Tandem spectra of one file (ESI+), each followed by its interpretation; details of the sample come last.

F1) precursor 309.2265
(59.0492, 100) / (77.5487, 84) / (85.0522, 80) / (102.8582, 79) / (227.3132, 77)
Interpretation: Ion formula probably C15H33O6+. Much of the strong signal is not assigned to this ion. It comes off at 11.1 min. CE 50.

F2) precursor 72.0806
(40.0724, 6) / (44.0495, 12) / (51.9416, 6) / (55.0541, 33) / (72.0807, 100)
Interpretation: Losses from the precursor: NH3 to 55.0541, C2H4 to 44.0495. Likely formula C4H9N ([M+H]+, ion C4H10N+). It comes off at 11.1 min. CE 50.
Possible structures (probability): 0.22 Pyrrolidine, C1CCNC1 as [M+H]+; 0.03 1-aminobutan-2-ol, CCC(O)CN as [M+H-H2O]+; 0.75 other

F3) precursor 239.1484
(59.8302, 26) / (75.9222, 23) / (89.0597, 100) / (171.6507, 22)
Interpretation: Ion formula C10H23O6+; adduct and structure open. This scan alone may not settle the call. It comes off at 11.1 min. CE 50.
Possible structures for C10H22O6 [M+H]+ (probability): 0.27 pentaethylene glycol, OCCOCCOCCOCCOCCO; 0.73 other

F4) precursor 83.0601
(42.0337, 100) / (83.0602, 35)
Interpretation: Ion formula C4H7N2+; adduct and structure open. This scan alone may not settle the call. It comes off at 11.1 min. CE 50.

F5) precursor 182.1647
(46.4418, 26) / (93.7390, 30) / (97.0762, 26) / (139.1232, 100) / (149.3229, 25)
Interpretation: Ion formula C10H20N3+; adduct and structure open. It comes off at 11.1 min. CE 50.

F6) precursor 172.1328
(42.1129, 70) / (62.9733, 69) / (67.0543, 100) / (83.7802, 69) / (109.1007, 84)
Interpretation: Ion formula C9H18NO2+; adduct and structure open. Much of the strong signal is not assigned to this ion. It comes off at 11.1 min. CE 50.

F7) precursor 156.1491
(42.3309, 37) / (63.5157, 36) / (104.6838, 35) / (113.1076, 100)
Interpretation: Ion formula C8H18N3+; adduct and structure open. This scan alone may not settle the call. Much of the strong signal is not assigned to this ion. It comes off at 11.1 min. CE 50.

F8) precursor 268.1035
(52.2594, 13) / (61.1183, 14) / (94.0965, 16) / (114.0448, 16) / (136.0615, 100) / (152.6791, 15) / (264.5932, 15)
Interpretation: Losses from the precursor: C5H8O4 to 136.0615. Ion formula C10H14N5O4+; adduct and structure open. It comes off at 11.2 min. CE 50.
Possible structures for C10H13N5O4 [M+H]+ (probability): 0.16 2-(hydroxymethyl)-5-(2-imino-1H-purin-9-yl)oxolane-3,4-diol, N=c1nc2c(c[nH]1)ncn2C1OC(CO)C(O)C1O; 0.06 Adenosine, Nc1ncnc2c1ncn2C1OC(CO)C(O)C1O; 0.04 Nc1nncc2c1ncn2C1OC(CO)C(O)C1O; 0.04 2-(6-aminopurin-9-yl)oxane-3,4,5-triol, Nc1ncnc2c1ncn2C1OCC(O)C(O)C1O; 0.70 other

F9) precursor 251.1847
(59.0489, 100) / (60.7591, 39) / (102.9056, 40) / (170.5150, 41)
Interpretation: Ion formula C12H27O5+; adduct and structure open. This scan alone may not settle the call. Much of the strong signal is not assigned to this ion. It comes off at 11.2 min. CE 50.

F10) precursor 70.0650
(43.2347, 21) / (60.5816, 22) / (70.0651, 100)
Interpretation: Ion formula C4H8N+; adduct and structure open. May be an in-source fragment. It comes off at 11.2 min. CE 50.

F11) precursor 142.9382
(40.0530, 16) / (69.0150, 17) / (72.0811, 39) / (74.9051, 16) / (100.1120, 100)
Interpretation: No formula scored well. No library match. The spectrum may be mixed. It comes off at 11.2 min. CE 50.

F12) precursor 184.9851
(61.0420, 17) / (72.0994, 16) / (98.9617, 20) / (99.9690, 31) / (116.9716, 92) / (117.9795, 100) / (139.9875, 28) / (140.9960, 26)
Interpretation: Likely inorganic or metal-containing ion. It comes off at 11.2 min. CE 50.

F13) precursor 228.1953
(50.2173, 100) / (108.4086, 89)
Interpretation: Ion formula C13H26NO2+; adduct and structure open. This scan alone may not settle the call. Much of the strong signal is not assigned to this ion. It comes off at 11.2 min. CE 50.

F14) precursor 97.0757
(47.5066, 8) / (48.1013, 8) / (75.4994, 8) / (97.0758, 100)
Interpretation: Ion formula C5H9N2+; adduct and structure open. This scan alone may not settle the call. It comes off at 11.2 min. CE 50.

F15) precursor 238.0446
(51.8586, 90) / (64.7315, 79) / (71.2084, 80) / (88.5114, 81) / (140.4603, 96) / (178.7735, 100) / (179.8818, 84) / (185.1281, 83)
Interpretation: Ion formula probably C5H14NNaO6P+. This scan alone may not settle the call. Much of the strong signal is not assigned to this ion. The spectrum may be mixed. It comes off at 11.2 min. CE 50.

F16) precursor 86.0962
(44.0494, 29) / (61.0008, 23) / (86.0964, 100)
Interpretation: Losses from the precursor: C3H6 to 44.0494. Likely formula C5H11N ([M+H]+, ion C5H12N+). This scan alone may not settle the call. It comes off at 11.2 min. CE 50.
Possible structures (probability): 0.28 Piperidine, C1CCNCC1 as [M+H]+; 0.05 4-aminopentan-2-ol, CC(N)CC(C)O as [M+H-H2O]+; 0.03 3-methylbutan-1-imine, CC(C)CC=N as [M+H]+; 0.64 other

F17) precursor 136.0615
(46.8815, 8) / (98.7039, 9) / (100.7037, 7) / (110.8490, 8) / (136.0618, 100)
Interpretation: Ion formula probably C5H6N5+. This scan alone may not settle the call. It comes off at 11.2 min. CE 50.

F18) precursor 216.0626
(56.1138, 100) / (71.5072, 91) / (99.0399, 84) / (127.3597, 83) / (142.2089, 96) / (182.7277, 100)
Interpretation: Ion formula probably C5H15NO6P+. This scan alone may not settle the call. Much of the strong signal is not assigned to this ion. It comes off at 11.2 min. CE 50.

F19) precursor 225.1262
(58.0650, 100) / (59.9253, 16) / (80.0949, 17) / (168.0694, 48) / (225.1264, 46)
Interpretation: Ion formula probably C8H21N2O3S+. It comes off at 11.2 min. CE 50.

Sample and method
Organism: Homo sapiens (uninfected)
Acquired on: Thermo Orbitrap Exploris 240
Material: red blood cells
Health: uninfected
Dose: 41 µM
Time: 12 h
Sample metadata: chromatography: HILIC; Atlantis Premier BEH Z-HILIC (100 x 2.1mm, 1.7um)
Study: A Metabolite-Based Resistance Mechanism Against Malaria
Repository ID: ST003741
